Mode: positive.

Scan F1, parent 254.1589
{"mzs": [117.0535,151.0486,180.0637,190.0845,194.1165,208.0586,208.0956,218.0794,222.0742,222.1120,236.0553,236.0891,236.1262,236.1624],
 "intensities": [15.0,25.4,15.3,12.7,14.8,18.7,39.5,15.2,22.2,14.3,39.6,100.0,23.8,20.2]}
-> The ion is C10H24NO6+. A better scan would help confirm this. Retention time: 91 s.

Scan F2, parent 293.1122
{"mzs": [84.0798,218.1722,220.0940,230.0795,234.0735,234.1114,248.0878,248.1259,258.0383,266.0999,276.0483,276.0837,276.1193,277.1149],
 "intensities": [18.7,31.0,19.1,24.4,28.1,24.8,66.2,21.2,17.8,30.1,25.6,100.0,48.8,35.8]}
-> Best ion formula, uncertain: C14H17N2O5+. Some main peaks are unassigned, so the spectrum may be mixed. Retention time: 93 s.

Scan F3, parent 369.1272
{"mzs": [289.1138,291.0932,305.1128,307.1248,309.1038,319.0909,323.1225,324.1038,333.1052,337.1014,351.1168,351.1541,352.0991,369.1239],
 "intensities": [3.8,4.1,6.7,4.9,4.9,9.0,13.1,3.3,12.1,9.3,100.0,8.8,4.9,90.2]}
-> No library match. Ranked ion formulas (unconfirmed): C16H21N2O8+ (65% of fragment height). The first would be C16H20N2O8 as [M+H]+. Assuming C16H21N2O8+: peaks explained: 352.0991 C16H18NO8+, 351.1168 C16H19N2O7+, 337.1014 C15H17N2O7+, 333.1052 C16H17N2O6+, 319.0909 C15H15N2O6+. Precursor loses 2 H2O to 333.1052. Retention time: 97 s.

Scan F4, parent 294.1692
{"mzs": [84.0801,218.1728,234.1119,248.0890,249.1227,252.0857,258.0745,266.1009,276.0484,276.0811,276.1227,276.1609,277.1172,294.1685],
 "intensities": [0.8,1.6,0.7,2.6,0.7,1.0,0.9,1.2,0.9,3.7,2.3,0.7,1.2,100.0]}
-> Reads as metal adduct ion. A better scan would help confirm this. Confidence 0.70. Retention time: 101 s.

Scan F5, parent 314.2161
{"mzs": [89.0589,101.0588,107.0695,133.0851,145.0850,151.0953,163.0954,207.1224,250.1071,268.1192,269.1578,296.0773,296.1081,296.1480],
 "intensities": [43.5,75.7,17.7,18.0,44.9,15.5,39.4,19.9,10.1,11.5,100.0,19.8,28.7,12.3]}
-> Ion C13H32NO7+, likely [M+NH4]+ of C13H28O7; structure open. Confidence 0.80. Retention time: 110 s.
Peak formulas, by exact mass: m/z 89.0589 C4H9O2+ | m/z 101.0588 C5H9O2+ | m/z 107.0695 C4H11O3+ | m/z 133.0851 C6H13O3+ (C7H19NO4 lost) | m/z 145.0850 C7H13O3+ (C6H19NO4 lost) | m/z 151.0953 C6H15O4+ (C7H17NO3 lost) | m/z 163.0954 C7H15O4+ (C6H17NO3 lost) | m/z 269.1578 C11H25O7+ (C2H7N lost)

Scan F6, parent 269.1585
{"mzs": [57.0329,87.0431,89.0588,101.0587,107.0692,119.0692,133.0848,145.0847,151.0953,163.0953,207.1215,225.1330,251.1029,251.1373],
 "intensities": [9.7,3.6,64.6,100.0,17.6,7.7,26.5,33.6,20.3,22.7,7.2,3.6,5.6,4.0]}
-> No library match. Ranked ion formulas (unconfirmed): C11H25O7+ (83% of fragment height). The first would be C11H24O7 as [M+H]+. Assuming C11H25O7+: assigned ions: 207.1215 C9H19O5+, 163.0953 C7H15O4+, 151.0953 C6H15O4+, 145.0847 C7H13O3+, 133.0848 C6H13O3+, 119.0692 C5H11O3+, 107.0692 C4H11O3+, 101.0587 C5H9O2+, 89.0588 C4H9O2+, 57.0329 C3H5O+. Retention time: 110 s.

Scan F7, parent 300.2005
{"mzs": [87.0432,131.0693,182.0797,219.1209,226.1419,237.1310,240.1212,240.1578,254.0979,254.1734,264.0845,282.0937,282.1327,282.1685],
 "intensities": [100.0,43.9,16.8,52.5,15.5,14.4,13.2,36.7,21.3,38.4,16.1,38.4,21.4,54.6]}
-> Best ion formula, uncertain: C12H30NO7+. A better scan would help confirm this. Retention time: 113 s.

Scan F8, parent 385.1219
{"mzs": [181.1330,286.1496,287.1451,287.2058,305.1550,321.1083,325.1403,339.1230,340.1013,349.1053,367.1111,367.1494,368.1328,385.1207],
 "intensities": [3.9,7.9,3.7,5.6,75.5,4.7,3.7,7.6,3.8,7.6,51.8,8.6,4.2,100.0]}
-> Best ion formula, uncertain: C12H27NaO10P+. This ion alone may not settle the call. Confidence 0.73. Retention time: 114 s.
Peak formulas, by exact mass: m/z 287.1451 C12H24NaO6+ (H3PO4 lost) | m/z 305.1550 C12H26NaO7+ (HPO3 lost) | m/z 367.1111 C12H25NaO9P+ (H2O lost) | m/z 385.1207 precursor

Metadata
Source given for the study: environmental samples
Acquired on: LTQ Orbitrap Elite
Material: seawater or river water, PPL solid-phase extract
Project: IB2020 Ocean-Air transport Non-targted MS/MS pos/neg mode (Full Dataset)
Repository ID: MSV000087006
